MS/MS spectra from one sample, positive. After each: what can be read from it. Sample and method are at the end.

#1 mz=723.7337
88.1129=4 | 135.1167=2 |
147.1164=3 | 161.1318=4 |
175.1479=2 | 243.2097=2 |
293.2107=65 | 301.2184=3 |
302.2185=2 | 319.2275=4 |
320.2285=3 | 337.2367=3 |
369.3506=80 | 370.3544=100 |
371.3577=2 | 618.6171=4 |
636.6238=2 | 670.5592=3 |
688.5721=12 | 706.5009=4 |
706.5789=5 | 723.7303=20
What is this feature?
Formula candidates: C46H95N2O3+ 0.61. If right, neutral C46H94N2O3, [M+H]+. Assuming C46H95N2O3+: fragments: 369.3506 C27H45+, 161.1318 C12H17+. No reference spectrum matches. Retention time: 528 s.

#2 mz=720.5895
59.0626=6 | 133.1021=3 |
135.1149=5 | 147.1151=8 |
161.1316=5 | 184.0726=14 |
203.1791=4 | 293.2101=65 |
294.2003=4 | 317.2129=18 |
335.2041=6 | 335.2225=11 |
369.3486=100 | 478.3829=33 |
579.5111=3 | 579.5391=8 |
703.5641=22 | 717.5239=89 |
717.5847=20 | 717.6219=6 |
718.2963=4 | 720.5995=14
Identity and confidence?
[M+NH4]+ of C47H74O4; best candidate, uncertain: CCCCCC(O)C=CC1C(=O)C=CC1CC=CCCCC(=O)OC1CCC2(C)C(=CCC3C2CCC2(C)C(C(C)CCCC(C)C)CCC32)C1. Likely class: Steroids and steroid derivatives. This scan alone may not settle the call. Confidence 0.55. Retention time: 529 s.
Candidates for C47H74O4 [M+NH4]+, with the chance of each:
  CCCCCC(O)C=CC1C(=O)C=CC1CC=CCCCC(=O)OC1CCC2(C)C(=CCC3C2CCC2(C)C(C(C)CCCC(C)C)CCC32)C1 (0.55)
  other (0.45)
Peak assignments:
  703.5641 = C47H75O4+ (loss of NH3)
  369.3486 = C27H45+
  335.2225 = C20H31O4+
  317.2129 = C23H27N+•
  293.2101 = C18H29O3+
  184.0726 = C9H12O4+•
  161.1316 = C12H17+

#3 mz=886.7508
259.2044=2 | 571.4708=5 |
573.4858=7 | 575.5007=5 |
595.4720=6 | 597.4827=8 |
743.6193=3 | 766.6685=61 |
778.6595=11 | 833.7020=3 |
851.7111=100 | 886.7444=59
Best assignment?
Ion formula probably C55H100NO7+. Likely class: Glycerolipids. This scan alone may not settle the call. Confidence 0.89. Retention time: 530 s.
Peak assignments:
  886.7444 = C55H100NO7+ precursor
  851.7111 = C55H95O6+ (loss of H2O + NH3)
  766.6685 = C50H88NO4+ (loss of C5H12O3)
  597.4827 = C39H65O4+
  575.5007 = C37H67O4+
  573.4858 = C37H65O4+
  571.4708 = C37H63O4+

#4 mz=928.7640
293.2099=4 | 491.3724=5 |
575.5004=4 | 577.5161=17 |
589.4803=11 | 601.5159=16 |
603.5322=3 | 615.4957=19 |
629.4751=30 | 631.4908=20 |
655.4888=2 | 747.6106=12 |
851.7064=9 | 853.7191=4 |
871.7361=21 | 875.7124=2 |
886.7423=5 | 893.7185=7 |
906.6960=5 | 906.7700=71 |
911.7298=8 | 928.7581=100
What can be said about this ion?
Ion formula probably C57H102NO8+. Likely class: Glycerolipids. Confidence 0.90. Retention time: 531 s.
Peak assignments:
  928.7581 = C57H102NO8+ precursor
  911.7298 = C57H99O8+ (loss of NH3)
  893.7185 = C57H97O7+ (loss of H2O + NH3)
  886.7423 = C55H100NO7+ (loss of C2H2O)
  871.7361 = C55H99O7+ (loss of C2H3NO)
  851.7064 = C55H95O6+ (loss of C2H7NO2)
  747.6106 = C46H83O7+ (loss of C11H19NO)
  631.4908 = C39H67O6+
  629.4751 = C39H65O6+
  615.4957 = C39H67O5+
  603.5322 = C39H71O4+
  601.5159 = C39H69O4+
  589.4803 = C37H65O5+
  577.5161 = C37H69O4+
  575.5004 = C37H67O4+
  491.3724 = C30H51O5+
  293.2099 = C18H29O3+

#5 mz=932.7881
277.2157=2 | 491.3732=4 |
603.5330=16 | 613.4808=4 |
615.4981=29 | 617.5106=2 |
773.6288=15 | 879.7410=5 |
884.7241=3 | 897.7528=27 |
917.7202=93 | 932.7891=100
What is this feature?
Ion formula C57H106NO8+; adduct and structure open. This scan alone may not settle the call. Retention time: 534 s.

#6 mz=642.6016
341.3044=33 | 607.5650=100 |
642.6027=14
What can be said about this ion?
Ion formula probably C39H80NO5+. Retention time: 534 s.
Peak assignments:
  642.6027 = C39H80NO5+ precursor
  607.5650 = C39H75O4+ (loss of H2O + NH3)
  341.3044 = C21H41O3+

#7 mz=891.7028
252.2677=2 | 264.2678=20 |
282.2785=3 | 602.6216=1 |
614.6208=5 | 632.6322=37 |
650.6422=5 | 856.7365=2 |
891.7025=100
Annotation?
Ion formula probably C55H96NaO7+. This ion alone may not settle the call. Retention time: 535 s.

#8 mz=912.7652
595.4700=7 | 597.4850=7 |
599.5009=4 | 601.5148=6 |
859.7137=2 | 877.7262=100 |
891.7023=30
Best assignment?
Ion formula probably C57H102NO7+. Retention time: 536 s.
Peak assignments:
  877.7262 = C57H97O6+ (loss of H2O + NH3)
  601.5148 = C39H69O4+
  599.5009 = C39H67O4+
  597.4850 = C39H65O4+
  595.4700 = C39H63O4+

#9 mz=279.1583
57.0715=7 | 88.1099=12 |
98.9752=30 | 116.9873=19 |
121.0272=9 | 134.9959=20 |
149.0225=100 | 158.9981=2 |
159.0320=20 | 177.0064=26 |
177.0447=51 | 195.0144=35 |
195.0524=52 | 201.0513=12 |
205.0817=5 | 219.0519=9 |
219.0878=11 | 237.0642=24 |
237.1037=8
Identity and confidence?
C16H23O4+; most likely C16H22O4 as [M+H]+. No structure assigned. Much of the strong signal is not assigned to this ion. Retention time: 539 s.

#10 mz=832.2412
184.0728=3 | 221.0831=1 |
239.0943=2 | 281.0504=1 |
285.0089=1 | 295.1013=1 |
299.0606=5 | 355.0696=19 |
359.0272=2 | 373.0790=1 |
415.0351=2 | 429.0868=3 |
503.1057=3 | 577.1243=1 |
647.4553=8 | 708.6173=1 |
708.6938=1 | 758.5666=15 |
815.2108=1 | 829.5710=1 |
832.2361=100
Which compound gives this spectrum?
Likely siloxane background ion. This scan alone may not settle the call. Confidence 0.93. Retention time: 541 s.

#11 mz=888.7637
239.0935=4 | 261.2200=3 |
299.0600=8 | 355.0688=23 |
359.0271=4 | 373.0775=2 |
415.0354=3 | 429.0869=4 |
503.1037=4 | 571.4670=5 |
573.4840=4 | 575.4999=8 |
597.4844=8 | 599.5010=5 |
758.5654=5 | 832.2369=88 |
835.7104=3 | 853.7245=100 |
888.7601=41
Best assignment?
Ion formula C55H102NO7+; adduct and structure open. This scan alone may not settle the call. Retention time: 541 s.

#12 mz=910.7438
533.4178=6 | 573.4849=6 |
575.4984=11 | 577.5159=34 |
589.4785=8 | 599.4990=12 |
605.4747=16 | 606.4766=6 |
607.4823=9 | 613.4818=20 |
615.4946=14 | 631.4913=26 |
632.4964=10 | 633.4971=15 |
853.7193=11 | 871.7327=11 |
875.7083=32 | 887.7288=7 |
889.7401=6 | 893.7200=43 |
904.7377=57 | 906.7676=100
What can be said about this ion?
Ion formula C57H100NO7+; adduct and structure open. Likely class: Glycerolipids. This scan alone may not settle the call. Confidence 0.92. Retention time: 541 s.
Peak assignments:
  893.7200 = C57H97O7+ (loss of NH3)
  875.7083 = C57H95O6+ (loss of H2O + NH3)
  871.7327 = C55H99O7+ (loss of C2HN)
  853.7193 = C54H95NO6+•
  633.4971 = C38H67NO6+•
  631.4913 = C39H67O6+
  615.4946 = C39H67O5+
  613.4818 = C39H65O5+
  605.4747 = C37H65O6+
  599.4990 = C39H67O4+
  589.4785 = C37H65O5+
  577.5159 = C37H69O4+
  575.4984 = C37H67O4+
  573.4849 = C37H65O4+
  533.4178 = C33H57O5+

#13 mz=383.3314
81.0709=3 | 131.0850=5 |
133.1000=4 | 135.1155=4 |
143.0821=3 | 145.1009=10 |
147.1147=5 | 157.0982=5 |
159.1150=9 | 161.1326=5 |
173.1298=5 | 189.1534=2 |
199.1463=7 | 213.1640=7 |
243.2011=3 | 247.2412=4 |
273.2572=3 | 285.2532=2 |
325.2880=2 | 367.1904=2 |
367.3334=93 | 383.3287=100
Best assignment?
Ion formula C27H43O+; adduct and structure open. Retention time: 542 s.

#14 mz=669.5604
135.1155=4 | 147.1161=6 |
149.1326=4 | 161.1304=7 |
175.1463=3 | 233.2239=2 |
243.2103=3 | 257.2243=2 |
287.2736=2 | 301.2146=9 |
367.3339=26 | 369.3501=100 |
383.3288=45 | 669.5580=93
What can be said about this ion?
C47H73O2+; most likely C47H72O2 as [M+H]+. No structure assigned. Confidence 0.75. Retention time: 543 s.
Candidates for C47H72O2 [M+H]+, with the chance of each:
  CC(C=CC1=C(C)CCCC1(C)C)=CC=CC(C)=CC(=O)OC1CCC2(C)C(=CCC3C2CCC2(C)C(C(C)CCCC(C)C)CCC32)C1 (0.26)
  CC(C=CC1=C(C)CCCC1(C)C)=CC=CC(C)=CC(=O)OC1CCC2(C)C(=CCC3C4CC(C(C)CCCC(C)C)CC4(C)CCC32)C1 (0.11)
  other (0.63)
Peak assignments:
  669.5580 = C47H73O2+ precursor
  383.3288 = C27H43O+
  369.3501 = C27H45+
  367.3339 = C27H43+
  301.2146 = C20H29O2+
  147.1161 = C11H15+

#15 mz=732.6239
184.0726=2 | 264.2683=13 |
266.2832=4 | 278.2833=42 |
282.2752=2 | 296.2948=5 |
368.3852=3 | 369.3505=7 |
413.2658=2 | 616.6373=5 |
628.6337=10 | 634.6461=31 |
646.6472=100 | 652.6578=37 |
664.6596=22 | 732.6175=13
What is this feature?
Neutral losses: HPO3 to 652.6578, H3PO4 to 634.6461. No confident formula. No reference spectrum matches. Retention time: 545 s.

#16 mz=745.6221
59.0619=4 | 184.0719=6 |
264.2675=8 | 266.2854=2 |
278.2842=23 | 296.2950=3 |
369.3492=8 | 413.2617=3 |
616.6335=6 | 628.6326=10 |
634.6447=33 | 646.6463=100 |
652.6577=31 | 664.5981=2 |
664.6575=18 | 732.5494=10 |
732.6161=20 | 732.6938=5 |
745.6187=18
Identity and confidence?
Ion formula probably C42H86N2O6P+. This scan alone may not settle the call. Retention time: 545 s.

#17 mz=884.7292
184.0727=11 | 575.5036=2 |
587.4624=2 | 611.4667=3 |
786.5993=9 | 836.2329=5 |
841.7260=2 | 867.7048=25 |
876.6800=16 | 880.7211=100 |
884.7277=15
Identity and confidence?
Ion formula probably C55H98NO7+. This scan alone may not settle the call. Much of the strong signal is not assigned to this ion. Retention time: 546 s.

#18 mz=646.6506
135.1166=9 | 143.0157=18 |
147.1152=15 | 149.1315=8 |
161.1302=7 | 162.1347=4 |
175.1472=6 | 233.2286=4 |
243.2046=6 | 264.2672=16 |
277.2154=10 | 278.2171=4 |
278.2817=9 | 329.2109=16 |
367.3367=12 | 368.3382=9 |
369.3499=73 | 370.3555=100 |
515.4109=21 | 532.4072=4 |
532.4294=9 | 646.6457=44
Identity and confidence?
Ion formula probably C43H84NO2+. This ion alone may not settle the call. Much of the strong signal is not assigned to this ion. Retention time: 547 s.

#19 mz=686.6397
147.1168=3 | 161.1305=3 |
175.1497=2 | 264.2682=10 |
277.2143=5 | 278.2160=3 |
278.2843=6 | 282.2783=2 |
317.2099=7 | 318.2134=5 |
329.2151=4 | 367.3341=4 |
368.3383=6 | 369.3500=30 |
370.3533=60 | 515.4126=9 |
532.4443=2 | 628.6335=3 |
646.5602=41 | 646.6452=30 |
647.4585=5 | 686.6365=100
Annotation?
Ion formula C43H85NNaO3+; adduct and structure open. This ion alone may not settle the call. Retention time: 547 s.

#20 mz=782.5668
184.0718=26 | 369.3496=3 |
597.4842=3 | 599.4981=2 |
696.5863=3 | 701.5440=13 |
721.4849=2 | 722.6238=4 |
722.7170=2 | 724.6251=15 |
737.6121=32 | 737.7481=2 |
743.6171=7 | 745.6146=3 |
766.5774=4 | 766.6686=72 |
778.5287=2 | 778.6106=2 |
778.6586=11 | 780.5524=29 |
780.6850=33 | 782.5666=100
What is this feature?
Ion formula probably C44H81NO8P+. Retention time: 548 s.

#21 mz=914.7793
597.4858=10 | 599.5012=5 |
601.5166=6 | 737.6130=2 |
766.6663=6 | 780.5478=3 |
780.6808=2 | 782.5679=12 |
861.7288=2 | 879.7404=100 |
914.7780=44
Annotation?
Ion formula probably C57H104NO7+. Retention time: 549 s.
Peak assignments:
  914.7780 = C57H104NO7+ precursor
  879.7404 = C57H99O6+ (loss of H2O + NH3)
  766.6663 = C50H88NO4+ (loss of C7H16O3)
  601.5166 = C39H69O4+
  599.5012 = C39H67O4+
  597.4858 = C39H65O4+

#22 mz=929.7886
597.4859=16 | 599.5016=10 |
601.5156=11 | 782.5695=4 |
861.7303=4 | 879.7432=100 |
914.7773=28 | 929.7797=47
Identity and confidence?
Ion formula probably C57H105N2O7+. This ion alone may not settle the call. Retention time: 549 s.

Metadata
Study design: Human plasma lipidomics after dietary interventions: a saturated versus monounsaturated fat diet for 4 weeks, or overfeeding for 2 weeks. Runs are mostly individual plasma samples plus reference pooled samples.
Run type: pooled QC
Study: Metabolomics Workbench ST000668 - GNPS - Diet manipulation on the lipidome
Tags: Metabolomics Workbench, ST000668, MS analysis
Repository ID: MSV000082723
